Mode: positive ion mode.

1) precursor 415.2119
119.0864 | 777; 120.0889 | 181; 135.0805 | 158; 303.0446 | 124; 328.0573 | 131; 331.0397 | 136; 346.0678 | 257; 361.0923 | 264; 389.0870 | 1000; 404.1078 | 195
Ion formula C24H31O6+; adduct and structure open. Much of the strong signal is not assigned to this ion. RT 343 s.

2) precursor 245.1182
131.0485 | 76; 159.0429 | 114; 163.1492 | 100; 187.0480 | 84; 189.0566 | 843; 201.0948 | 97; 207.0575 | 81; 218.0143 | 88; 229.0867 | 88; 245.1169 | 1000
Ion formula probably C15H17O3+. RT 345 s.

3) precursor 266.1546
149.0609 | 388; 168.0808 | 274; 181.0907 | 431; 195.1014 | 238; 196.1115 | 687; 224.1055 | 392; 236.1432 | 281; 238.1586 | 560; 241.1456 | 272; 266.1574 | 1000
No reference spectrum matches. No confident formula. Neutral losses: CO to 238.1586, CH2O to 236.1432. RT 346 s.

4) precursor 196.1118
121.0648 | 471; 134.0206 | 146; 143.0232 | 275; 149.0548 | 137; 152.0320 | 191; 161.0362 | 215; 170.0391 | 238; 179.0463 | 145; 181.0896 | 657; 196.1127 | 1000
Ion formula probably C14H14N+. This scan alone may not settle the call. Much of the strong signal is not assigned to this ion. RT 347 s.

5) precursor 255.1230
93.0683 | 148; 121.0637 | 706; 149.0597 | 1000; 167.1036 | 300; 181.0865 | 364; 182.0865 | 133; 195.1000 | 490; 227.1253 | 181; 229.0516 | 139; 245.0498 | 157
Ion formula probably C13H19O5+. RT 347 s.

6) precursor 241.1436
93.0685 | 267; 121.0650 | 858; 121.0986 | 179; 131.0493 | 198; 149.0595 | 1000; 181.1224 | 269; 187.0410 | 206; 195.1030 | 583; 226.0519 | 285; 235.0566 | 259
Ion formula probably C13H21O4+. RT 348 s.

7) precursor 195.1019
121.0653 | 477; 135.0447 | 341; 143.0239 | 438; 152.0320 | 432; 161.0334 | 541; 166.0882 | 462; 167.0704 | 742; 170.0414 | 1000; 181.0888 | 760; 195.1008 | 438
Ion formula probably C11H15O3+. Much of the strong signal is not assigned to this ion. RT 348 s.

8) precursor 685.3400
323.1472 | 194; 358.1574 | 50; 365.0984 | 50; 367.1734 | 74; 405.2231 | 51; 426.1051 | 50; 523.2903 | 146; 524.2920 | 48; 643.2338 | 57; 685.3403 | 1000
Ion formula probably C32H54NaO14+. This scan alone may not settle the call. RT 348 s.

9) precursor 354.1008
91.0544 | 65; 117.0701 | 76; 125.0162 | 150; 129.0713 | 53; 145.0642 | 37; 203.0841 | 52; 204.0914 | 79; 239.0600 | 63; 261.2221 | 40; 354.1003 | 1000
[M+H]+ of C19H16ClN3O2; best candidate, uncertain: O=C1OC(c2ccc(Cl)cc2)CC1(Cn1cncn1)c1ccccc1. RT 349 s.

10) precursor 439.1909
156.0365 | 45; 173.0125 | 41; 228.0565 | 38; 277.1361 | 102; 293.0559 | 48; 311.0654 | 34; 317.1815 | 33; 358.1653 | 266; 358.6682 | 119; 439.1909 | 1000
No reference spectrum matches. No confident formula. RT 349 s.

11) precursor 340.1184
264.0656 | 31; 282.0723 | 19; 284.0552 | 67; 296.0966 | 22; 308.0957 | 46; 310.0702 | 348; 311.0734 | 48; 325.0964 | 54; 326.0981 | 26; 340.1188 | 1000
Ion formula probably C19H18NO5+. This scan alone may not settle the call. RT 350 s.
Peaks:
m/z 264.0656 C16H10NO3+
m/z 284.0552 C15H10NO5+
m/z 310.0702 C17H12NO5+
m/z 340.1188 C19H18NO5+ (precursor)

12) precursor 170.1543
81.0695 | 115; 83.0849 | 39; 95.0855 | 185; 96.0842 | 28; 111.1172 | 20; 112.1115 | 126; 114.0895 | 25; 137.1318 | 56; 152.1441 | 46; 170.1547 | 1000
Likely formula C10H19NO ([M+H]+, ion C10H20NO+). RT 351 s.
Chance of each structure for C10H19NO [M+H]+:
2-azaspiro[5.5]undecan-7-ol, OC1CCCCC12CCCNC2 (0.17)
other (0.83)
Peaks:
m/z 81.0695 C6H9+
m/z 83.0849 C6H11+
m/z 95.0855 C7H11+
m/z 111.1172 C8H15+
m/z 112.1115 C7H14N+
m/z 152.1441 C10H18N+
m/z 170.1547 C10H20NO+ (precursor)

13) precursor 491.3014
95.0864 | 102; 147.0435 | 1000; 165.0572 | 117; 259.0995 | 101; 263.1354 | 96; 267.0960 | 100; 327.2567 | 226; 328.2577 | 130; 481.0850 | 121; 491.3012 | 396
Ion formula probably C28H43O7+. This scan alone may not settle the call. RT 353 s.
Peaks:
m/z 95.0864 C7H11+
m/z 147.0435 C9H7O2+
m/z 491.3012 C28H43O7+ (precursor)

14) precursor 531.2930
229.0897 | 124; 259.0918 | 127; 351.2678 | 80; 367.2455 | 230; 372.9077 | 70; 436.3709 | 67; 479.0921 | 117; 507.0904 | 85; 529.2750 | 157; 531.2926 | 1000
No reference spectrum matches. No confident formula. RT 353 s.

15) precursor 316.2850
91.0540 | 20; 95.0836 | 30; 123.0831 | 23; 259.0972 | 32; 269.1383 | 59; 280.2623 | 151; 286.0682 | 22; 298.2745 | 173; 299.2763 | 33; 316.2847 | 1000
Likely formula C18H37NO3 ([M+H]+, ion C18H38NO3+). RT 355 s.

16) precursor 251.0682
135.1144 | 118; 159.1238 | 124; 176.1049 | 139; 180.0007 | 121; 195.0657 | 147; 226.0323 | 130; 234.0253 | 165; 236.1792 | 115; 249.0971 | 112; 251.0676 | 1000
Ion formula C14H12NaO3+; adduct and structure open. This ion alone may not settle the call. RT 357 s.

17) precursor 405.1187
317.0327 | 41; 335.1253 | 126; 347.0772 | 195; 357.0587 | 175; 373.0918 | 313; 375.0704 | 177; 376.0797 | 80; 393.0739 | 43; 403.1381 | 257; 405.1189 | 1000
Likely formula C20H20O9 ([M+H]+, ion C20H21O9+). Class: Flavonoids. RT 357 s.
Chance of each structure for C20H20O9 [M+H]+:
Apulein, COc1cc(O)c(-c2oc3cc(OC)c(OC)c(OC)c3c(=O)c2OC)cc1O (0.04)
5,4'-Dihydroxy-3,6,7,8,3'-pentamethoxyflavone, COc1cc(-c2oc3c(OC)c(OC)c(OC)c(O)c3c(=O)c2OC)ccc1O (0.04)
COc1cc(-c2oc3c(OC)c(OC)c(OC)c(OC)c3c(=O)c2O)ccc1O (0.04)
6,2'-Dihydroxy-3,5,7,4',5'-pentamethoxyflavone, COc1cc(O)c(-c2oc3cc(OC)c(O)c(OC)c3c(=O)c2OC)cc1OC (0.03)
other (0.85)
Peaks:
m/z 347.0772 C17H15O8+
m/z 373.0918 C19H17O8+
m/z 375.0704 C18H15O9+
m/z 376.0797 C18H16O9+•
m/z 405.1189 C20H21O9+ (precursor)

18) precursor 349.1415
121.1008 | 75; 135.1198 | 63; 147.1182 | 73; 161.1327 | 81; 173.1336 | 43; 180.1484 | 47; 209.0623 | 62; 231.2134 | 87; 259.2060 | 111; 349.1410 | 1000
Ion formula C20H22NaO4+; adduct and structure open. This ion alone may not settle the call. RT 366 s.

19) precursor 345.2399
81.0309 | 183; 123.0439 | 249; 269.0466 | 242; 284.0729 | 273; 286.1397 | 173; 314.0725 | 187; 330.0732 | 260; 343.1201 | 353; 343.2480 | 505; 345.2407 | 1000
Ion formula probably C20H34NaO3+. This scan alone may not settle the call. Much of the strong signal is not assigned to this ion. RT 366 s.

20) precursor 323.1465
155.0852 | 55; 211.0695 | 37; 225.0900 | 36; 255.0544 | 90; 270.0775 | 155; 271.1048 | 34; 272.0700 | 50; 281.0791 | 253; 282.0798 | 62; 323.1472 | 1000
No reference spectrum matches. No confident formula. By mass alone: 155.0852 C12H11+. RT 368 s.

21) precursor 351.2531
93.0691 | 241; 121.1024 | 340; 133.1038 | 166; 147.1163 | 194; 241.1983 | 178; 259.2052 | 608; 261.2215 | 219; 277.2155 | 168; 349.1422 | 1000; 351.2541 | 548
Ion formula C21H35O4+; adduct and structure open. This scan alone may not settle the call. RT 368 s.

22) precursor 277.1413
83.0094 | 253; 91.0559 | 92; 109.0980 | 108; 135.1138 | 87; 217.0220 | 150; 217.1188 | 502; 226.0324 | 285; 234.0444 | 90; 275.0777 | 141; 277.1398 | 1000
Ion formula probably C14H22NaO4+. RT 368 s.

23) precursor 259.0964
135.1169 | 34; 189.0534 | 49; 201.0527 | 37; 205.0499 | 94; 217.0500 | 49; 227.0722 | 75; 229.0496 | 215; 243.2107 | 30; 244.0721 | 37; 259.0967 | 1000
Likely formula C15H14O4 ([M+H]+, ion C15H15O4+). RT 370 s.
Chance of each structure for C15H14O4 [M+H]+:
Xanthoxyletin, COc1c2c(cc3oc(=O)ccc13)OC(C)(C)C=C2 (0.24)
5-Methoxyseselin, COc1cc2c(c3oc(=O)ccc13)C=CC(C)(C)O2 (0.07)
other (0.69)
Peaks:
m/z 205.0499 C11H9O4+
m/z 217.0500 C12H9O4+
m/z 229.0496 C13H9O4+
m/z 259.0967 C15H15O4+ (precursor)

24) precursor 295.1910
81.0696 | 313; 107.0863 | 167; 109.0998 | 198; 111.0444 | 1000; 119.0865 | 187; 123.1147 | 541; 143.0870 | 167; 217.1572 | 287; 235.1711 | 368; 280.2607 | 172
Ion formula probably C17H27O4+. This scan alone may not settle the call. RT 373 s.

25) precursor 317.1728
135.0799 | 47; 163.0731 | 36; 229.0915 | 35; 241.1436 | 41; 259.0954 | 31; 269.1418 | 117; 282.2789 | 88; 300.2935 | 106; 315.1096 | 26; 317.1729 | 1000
Ion formula probably C17H26NaO4+. RT 374 s.

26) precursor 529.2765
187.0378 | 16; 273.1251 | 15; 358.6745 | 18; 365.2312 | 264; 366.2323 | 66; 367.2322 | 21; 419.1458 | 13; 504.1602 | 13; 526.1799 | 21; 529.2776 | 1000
Ion formula probably C28H42NaO8+. This scan alone may not settle the call. RT 374 s.
Chance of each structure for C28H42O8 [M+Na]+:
C=C1CC2OC3C4C(CC(C)C(OC(=O)CCC)C24)C(C)COC3(C)C(OC(C)=O)CC1OC(C)=O (0.14)
klyxumollin A, C=C1C(OC(C)=O)C(OC(C)=O)C(C(C)C)C2C1C1CC(C)C(=O)CCC(C)(OC(=O)CCC)C2O1 (0.06)
other (0.80)
Peaks:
m/z 187.0378 C9H8NaO3+
m/z 365.2312 C19H34NaO5+
m/z 367.2322 C17H35O8+

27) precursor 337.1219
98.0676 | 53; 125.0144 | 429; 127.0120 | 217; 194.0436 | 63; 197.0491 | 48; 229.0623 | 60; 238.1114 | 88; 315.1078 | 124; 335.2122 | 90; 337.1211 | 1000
Ion formula C19H18ClN4+; adduct and structure open. This scan alone may not settle the call. RT 375 s.

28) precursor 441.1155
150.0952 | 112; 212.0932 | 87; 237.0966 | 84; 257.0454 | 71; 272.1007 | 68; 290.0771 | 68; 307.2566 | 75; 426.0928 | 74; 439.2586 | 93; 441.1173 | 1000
Ion formula probably C21H22NaO9+. RT 375 s.

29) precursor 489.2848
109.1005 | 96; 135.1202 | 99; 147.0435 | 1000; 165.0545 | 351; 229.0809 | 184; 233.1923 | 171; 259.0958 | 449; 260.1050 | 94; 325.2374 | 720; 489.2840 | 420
Ion formula probably C28H41O7+. RT 376 s.
Peaks:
m/z 109.1005 C8H13+
m/z 147.0435 C9H7O2+
m/z 165.0545 C9H9O3+
m/z 259.0958 C15H15O4+
m/z 325.2374 C19H33O4+
m/z 489.2840 C28H41O7+ (precursor)

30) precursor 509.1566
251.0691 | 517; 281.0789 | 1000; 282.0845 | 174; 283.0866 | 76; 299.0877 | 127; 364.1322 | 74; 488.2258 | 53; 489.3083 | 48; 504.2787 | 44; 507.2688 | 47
Ion formula probably C29H26NaO7+. This scan alone may not settle the call. RT 377 s.
Peaks:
m/z 251.0691 C14H12NaO3+
m/z 281.0789 C15H14NaO4+

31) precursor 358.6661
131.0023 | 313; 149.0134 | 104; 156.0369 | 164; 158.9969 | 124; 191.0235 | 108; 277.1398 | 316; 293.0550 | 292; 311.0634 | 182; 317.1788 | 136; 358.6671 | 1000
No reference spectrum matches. No confident formula. RT 380 s.

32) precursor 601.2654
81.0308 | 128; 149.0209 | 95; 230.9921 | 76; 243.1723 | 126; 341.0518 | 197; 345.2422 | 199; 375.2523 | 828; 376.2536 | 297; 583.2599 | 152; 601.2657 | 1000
Ion formula probably C27H46NaO11S+. This scan alone may not settle the call. RT 383 s.
Peaks:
m/z 81.0308 C3H6NaO+
m/z 149.0209 C6H6NaO3+
m/z 243.1723 C15H24NaO+
m/z 341.0518 C9H18NaO10S+
m/z 345.2422 C22H33O3+
m/z 601.2657 C27H46NaO11S+ (precursor)

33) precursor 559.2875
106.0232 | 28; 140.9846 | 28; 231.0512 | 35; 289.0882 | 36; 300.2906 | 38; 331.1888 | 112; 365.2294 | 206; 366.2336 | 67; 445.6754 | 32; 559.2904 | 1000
Ion formula probably C29H44NaO9+. This scan alone may not settle the call. RT 383 s.

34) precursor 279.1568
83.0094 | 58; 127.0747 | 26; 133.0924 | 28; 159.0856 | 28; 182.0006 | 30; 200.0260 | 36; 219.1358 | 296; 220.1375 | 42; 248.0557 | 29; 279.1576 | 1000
Likely formula C14H24O4 ([M+Na]+, ion C14H24NaO4+). RT 385 s.
Peaks:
m/z 127.0747 C7H11O2+
m/z 219.1358 C12H20NaO2+
m/z 279.1576 C14H24NaO4+ (precursor)

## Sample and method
Organism or sample type: Citrus sinensis
Instrument: maXis 4G
Preparation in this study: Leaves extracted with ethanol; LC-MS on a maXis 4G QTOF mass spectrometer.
Material: leaf
Method: maXis 4G LC-MS
Extract: ethanol
Study: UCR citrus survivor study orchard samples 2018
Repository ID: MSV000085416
